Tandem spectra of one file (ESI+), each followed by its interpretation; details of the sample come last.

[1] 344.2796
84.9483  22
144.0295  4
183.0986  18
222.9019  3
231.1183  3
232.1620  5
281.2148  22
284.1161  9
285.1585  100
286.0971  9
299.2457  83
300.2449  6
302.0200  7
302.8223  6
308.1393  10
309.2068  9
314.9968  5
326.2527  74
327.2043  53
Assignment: Best ion formula, uncertain: C19H38NO4+. Much of the strong signal is not assigned to this ion. RT = 9.0 min

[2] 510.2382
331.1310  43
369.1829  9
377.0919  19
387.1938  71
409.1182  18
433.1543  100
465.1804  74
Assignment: Neutral losses: C2H7N to 465.1804. Candidate ion formulas, none certain: C31H32N3O4+, score 0.40. RT = 9.0 min

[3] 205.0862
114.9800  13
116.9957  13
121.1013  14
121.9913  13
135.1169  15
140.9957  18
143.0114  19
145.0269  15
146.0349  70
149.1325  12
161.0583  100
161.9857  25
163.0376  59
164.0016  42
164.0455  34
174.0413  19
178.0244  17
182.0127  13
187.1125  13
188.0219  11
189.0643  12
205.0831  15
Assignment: Best ion formula, uncertain: C12H13O3+. This spectrum alone may not be enough to confirm it. RT = 9.6 min

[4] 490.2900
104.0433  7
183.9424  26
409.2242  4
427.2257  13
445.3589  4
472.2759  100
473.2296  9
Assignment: Ion formula C24H45NO7P+; adduct and structure open. A better scan would help confirm this. RT = 10.2 min

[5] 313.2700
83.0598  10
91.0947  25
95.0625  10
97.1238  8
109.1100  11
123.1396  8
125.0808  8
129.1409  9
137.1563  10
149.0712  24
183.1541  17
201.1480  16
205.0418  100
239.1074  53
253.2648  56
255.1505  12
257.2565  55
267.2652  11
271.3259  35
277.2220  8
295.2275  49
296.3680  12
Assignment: Neutral losses: CH2O2 to 267.2652. Small ions: 83.0598 C4H7N2+. RT = 10.5 min

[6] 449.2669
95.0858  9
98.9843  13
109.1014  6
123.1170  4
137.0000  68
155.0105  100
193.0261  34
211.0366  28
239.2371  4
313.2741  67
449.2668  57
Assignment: Small ions: 109.1014 C8H13+, 95.0858 C7H11+. Candidate ion formulas, none certain: C22H42O7P+, score 0.26. RT = 11.5 min

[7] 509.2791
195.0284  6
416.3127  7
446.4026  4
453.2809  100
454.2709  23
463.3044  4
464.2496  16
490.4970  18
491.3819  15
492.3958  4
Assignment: Best ion formula, uncertain: C29H43NaO4P+. Another ion of the same compound would help confirm this. RT = 12.9 min

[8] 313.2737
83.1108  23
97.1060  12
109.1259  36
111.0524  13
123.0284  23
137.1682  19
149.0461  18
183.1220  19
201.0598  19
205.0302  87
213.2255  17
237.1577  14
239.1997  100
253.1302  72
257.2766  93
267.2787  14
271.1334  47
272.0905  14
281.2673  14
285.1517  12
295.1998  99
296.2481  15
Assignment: Best ion formula, uncertain: C19H37O3+. Much of the strong signal is not assigned to this ion. RT = 13.2 min

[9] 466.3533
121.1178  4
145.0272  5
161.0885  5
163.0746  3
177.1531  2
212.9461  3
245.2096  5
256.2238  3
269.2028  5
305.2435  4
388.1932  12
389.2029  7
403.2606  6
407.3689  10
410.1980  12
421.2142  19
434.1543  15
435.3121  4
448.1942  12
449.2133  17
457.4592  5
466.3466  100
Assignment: Neutral losses: CH5N to 435.3121. RT = 13.5 min

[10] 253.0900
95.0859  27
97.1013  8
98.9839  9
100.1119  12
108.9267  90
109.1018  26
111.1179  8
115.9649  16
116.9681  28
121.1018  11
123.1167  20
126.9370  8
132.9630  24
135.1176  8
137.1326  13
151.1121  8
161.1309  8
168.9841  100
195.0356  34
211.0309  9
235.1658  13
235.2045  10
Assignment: Small ions: 123.1167 C9H15+, 109.1018 C8H13+, 95.0859 C7H11+. RT = 15.2 min

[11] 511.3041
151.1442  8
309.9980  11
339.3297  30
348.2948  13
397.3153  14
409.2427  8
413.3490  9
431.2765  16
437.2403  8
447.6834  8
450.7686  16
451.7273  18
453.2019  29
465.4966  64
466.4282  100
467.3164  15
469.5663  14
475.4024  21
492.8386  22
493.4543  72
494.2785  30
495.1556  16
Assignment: Neutral losses: NH3 to 494.2785, CO2 to 467.3164. RT = 15.7 min

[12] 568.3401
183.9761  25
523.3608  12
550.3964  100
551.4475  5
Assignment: Best ion formula, uncertain: C28H52NNaO7P+. Another ion of the same compound would help confirm this. Much of the strong signal is not assigned to this ion. RT = 15.8 min

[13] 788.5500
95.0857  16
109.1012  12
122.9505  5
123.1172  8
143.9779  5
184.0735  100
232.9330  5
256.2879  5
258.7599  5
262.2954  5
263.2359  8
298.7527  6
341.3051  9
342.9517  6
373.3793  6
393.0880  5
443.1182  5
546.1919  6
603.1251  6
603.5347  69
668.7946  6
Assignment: Small ions: 123.1172 C9H15+, 109.1012 C8H13+, 95.0857 C7H11+. RT = 16.1 min

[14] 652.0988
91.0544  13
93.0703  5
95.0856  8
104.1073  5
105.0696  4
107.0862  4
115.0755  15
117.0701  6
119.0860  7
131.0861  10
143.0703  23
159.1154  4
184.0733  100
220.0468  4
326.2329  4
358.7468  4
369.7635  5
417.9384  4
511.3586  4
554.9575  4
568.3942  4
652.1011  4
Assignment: Candidate ion formulas, none certain: C23H26NO21+, score 0.63. Assuming C23H26NO21+: assigned ions: 143.0703 C7H11O3+, 131.0861 C10H11+, 119.0860 C9H11+, 115.0755 C6H11O2+, 95.0856 C7H11+, 91.0544 C7H7+. RT = 17.4 min

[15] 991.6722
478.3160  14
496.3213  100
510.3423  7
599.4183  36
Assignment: Ion formula C48H101N2O14P2+; adduct and structure open. A better scan would help confirm this. (p = 0.97). RT = 18.1 min

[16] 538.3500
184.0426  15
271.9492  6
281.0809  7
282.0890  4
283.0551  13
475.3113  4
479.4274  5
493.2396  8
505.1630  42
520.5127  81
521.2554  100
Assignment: Best ion formula, uncertain: C26H53NO8P+. Much of the strong signal is not assigned to this ion. RT = 22.9 min

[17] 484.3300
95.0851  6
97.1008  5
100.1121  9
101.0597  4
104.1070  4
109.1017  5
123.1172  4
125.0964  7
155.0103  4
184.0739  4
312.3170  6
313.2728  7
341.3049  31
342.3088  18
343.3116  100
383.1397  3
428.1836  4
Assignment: Neutral losses: C2H8NO4P to 343.3116. Small ions: 125.0964 C8H13O+, 100.1121 C6H14N+, 95.0851 C7H11+. RT = 23.3 min

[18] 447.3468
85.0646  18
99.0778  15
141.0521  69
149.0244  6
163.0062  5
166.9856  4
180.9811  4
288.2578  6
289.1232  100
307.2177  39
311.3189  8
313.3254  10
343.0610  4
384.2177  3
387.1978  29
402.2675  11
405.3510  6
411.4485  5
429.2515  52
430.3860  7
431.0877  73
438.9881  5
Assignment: Best ion formula, uncertain: C28H47O4+. Much of the strong signal is not assigned to this ion. RT = 23.5 min

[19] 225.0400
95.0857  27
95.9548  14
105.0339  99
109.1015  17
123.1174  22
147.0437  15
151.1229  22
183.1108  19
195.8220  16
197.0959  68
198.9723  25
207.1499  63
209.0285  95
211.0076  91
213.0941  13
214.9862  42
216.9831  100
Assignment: No confident match or formula. RT = 24.0 min

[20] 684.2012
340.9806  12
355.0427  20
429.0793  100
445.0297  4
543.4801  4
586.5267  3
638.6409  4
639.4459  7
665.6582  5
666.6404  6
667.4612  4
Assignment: Likely siloxane background ion. A better scan would help confirm this. (p = 0.93). RT = 26.0 min

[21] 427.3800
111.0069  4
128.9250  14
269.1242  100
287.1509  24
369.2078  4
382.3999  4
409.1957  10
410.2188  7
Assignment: Ion formula C26H51O4+; adduct and structure open. A better scan would help confirm this. Much of the strong signal is not assigned to this ion. RT = 27.5 min

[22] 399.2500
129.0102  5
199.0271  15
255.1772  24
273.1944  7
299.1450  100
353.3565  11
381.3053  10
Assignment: Ion formula C18H40O7P+; adduct and structure open. A better scan would help confirm this. Much of the strong signal is not assigned to this ion. RT = 27.5 min

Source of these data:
Sample origin: Mus musculus
Mass spectrometer: LTQ Orbitrap Velos
Time: 4 days
Material: lung
Method: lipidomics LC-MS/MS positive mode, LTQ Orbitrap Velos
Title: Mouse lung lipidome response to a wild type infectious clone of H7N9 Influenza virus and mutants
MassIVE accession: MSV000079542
